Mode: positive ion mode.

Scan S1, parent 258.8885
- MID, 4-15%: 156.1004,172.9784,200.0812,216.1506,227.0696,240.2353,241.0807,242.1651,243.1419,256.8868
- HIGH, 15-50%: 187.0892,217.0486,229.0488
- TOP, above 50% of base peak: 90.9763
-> Reads as salt cluster ion (CH5O4Cl2Na3K+). This scan alone may not settle the call. Confidence 0.94. It comes off at 13.2 min.

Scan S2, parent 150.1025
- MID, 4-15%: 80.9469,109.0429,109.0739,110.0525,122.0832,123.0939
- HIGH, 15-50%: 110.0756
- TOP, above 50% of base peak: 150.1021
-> Best ion formula, uncertain: C8H12N3+. This scan alone may not settle the call. It comes off at 13.3 min.

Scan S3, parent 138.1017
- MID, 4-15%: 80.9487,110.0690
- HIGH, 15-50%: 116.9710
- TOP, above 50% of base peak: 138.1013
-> Best ion formula, uncertain: C7H12N3+. This scan alone may not settle the call. It comes off at 13.3 min.

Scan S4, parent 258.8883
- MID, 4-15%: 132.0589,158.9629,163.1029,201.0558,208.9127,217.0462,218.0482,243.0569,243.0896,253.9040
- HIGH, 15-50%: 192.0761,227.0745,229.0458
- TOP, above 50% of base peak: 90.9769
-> Reads as salt cluster ion (CH5O4Cl2Na3K+). This scan alone may not settle the call. Confidence 0.94. It comes off at 13.3 min.

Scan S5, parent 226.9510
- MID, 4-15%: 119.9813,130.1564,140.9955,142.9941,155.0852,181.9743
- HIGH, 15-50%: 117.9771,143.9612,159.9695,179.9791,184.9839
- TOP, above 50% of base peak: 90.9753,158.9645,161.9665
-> Likely inorganic or metal-containing ion. This scan alone may not settle the call. Confidence 0.78. It comes off at 13.3 min.

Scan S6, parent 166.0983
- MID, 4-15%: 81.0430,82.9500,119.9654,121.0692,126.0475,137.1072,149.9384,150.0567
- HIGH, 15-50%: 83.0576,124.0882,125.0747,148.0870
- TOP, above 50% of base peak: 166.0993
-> Losses from the precursor: H2O to 148.0870, C2H2O to 124.0882. It comes off at 13.3 min.

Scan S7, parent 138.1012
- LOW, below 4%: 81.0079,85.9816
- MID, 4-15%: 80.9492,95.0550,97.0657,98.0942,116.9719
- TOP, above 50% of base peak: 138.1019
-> Best ion formula, uncertain: C7H12N3+. This scan alone may not settle the call. It comes off at 13.4 min.

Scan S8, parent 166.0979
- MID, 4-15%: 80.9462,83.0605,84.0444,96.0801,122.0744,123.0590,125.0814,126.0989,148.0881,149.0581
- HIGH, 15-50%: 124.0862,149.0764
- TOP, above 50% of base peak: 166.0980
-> Best ion formula, uncertain: C8H12N3O+. This scan alone may not settle the call. It comes off at 13.4 min.

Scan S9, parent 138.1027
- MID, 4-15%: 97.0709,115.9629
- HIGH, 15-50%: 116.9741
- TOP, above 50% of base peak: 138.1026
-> Best ion formula, uncertain: C7H12N3+. It comes off at 13.4 min.

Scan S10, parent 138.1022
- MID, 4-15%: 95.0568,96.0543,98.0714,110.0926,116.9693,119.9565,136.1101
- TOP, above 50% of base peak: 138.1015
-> Best ion formula, uncertain: C7H12N3+. It comes off at 13.5 min.

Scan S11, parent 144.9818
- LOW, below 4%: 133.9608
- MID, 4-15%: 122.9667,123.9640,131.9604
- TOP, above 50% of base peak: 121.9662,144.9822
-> Likely inorganic or metal-containing ion. Confidence 0.80. It comes off at 13.5 min.

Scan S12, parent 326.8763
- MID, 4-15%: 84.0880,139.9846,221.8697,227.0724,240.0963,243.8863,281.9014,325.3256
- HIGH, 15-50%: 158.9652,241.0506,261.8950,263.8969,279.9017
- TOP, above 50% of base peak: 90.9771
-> Likely inorganic or metal-containing ion. This scan alone may not settle the call. Confidence 0.77. It comes off at 13.5 min.

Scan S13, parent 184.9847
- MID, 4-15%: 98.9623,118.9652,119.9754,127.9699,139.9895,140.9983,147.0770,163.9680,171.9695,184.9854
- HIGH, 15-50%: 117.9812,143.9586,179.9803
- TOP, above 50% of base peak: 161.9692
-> Likely inorganic or metal-containing ion. Confidence 0.80. It comes off at 13.5 min.

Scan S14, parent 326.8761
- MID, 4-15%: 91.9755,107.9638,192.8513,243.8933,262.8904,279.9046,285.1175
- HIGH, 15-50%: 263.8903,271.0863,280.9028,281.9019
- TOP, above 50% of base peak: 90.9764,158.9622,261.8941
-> Likely inorganic or metal-containing ion. This scan alone may not settle the call. Confidence 0.78. It comes off at 13.5 min.

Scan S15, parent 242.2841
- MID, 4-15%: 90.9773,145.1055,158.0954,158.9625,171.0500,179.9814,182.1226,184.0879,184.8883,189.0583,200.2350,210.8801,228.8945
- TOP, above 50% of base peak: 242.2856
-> Best ion formula, uncertain: C16H36N+. It comes off at 13.6 min.

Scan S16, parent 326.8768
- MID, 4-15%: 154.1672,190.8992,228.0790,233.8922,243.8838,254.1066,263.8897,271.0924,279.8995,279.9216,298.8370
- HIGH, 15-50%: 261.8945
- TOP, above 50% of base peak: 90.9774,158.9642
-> Likely inorganic or metal-containing ion. This scan alone may not settle the call. Confidence 0.69. It comes off at 13.6 min.

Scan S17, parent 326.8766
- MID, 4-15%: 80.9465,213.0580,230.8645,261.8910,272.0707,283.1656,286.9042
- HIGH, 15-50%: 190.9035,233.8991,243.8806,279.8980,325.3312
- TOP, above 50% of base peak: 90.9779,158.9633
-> Likely inorganic or metal-containing ion. This scan alone may not settle the call. Confidence 0.68. It comes off at 13.6 min.

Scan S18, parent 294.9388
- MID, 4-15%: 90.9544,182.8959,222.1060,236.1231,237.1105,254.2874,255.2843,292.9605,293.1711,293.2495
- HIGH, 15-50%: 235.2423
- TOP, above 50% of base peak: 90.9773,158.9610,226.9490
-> Reads as salt cluster ion (C4O4F6Na3+). Confidence 0.97. It comes off at 13.6 min.

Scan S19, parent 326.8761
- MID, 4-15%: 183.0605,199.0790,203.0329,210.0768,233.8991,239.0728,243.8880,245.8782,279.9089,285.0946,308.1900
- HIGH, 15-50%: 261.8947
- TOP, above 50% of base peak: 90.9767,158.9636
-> Likely inorganic or metal-containing ion. This scan alone may not settle the call. Confidence 0.75. It comes off at 13.6 min.

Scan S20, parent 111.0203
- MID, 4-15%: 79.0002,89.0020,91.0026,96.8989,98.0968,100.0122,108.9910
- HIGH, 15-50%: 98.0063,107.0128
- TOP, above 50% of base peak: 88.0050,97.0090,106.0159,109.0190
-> Best ion formula, uncertain: C2H8O3P+. This scan alone may not settle the call. Some main peaks are unassigned, so the spectrum may be mixed. It comes off at 13.6 min.

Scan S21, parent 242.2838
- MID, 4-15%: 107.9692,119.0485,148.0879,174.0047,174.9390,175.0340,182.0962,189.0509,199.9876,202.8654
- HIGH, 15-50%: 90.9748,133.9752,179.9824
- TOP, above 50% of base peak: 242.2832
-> Best ion formula, uncertain: C16H36N+. It comes off at 13.6 min.

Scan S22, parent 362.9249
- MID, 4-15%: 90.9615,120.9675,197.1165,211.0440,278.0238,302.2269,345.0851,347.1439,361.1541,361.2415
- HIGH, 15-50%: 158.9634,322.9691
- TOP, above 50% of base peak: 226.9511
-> Likely inorganic or metal-containing ion. This scan alone may not settle the call. Confidence 0.76. It comes off at 13.6 min.

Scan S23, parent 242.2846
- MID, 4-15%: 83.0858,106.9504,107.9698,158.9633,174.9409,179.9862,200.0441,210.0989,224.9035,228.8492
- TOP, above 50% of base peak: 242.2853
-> Best ion formula, uncertain: C16H36N+. It comes off at 13.7 min.

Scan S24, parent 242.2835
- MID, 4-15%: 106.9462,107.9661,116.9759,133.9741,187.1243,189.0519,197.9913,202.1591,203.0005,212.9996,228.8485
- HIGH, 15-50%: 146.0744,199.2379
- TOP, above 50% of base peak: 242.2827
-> Best ion formula, uncertain: C16H36N+. This scan alone may not settle the call. It comes off at 13.7 min.

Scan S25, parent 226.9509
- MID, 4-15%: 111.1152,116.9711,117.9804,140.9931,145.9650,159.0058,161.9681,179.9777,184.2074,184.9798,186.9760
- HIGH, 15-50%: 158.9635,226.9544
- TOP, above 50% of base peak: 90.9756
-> Likely inorganic or metal-containing ion. Confidence 0.80. It comes off at 13.7 min.

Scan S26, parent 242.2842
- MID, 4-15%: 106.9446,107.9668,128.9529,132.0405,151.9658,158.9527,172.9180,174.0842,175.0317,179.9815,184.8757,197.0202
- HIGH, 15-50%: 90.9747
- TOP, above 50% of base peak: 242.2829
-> Best ion formula, uncertain: C16H36N+. It comes off at 13.7 min.

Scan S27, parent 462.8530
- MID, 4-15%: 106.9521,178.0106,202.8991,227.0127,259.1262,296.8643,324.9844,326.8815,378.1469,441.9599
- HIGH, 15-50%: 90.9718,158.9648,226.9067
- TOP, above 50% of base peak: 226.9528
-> Best ion formula, uncertain: C17H7BrCl2KO4+. This scan alone may not settle the call. It comes off at 13.7 min.

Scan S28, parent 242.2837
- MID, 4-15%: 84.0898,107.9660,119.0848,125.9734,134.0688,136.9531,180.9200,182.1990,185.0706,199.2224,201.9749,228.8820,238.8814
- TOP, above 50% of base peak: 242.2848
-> Best ion formula, uncertain: C16H36N+. It comes off at 13.7 min.

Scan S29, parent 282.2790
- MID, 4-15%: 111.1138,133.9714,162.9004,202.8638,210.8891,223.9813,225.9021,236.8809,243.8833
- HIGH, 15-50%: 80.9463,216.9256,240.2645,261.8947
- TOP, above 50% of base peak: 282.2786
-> Best ion formula, uncertain: C18H36NO+. This scan alone may not settle the call. Some main peaks are unassigned, so the spectrum may be mixed. It comes off at 13.7 min.

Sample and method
Sample origin: Citrus sinensis
Acquired on: maXis 4G
Preparation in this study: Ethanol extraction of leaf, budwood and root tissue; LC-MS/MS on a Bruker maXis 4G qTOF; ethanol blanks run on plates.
Genotype: rootstock Sour Orange
Health: Sick
Disease rating: 3.5
Strain: Parson Brown scion
Material: Budwood
Setting: orchard grove
Extract: ethanol
Data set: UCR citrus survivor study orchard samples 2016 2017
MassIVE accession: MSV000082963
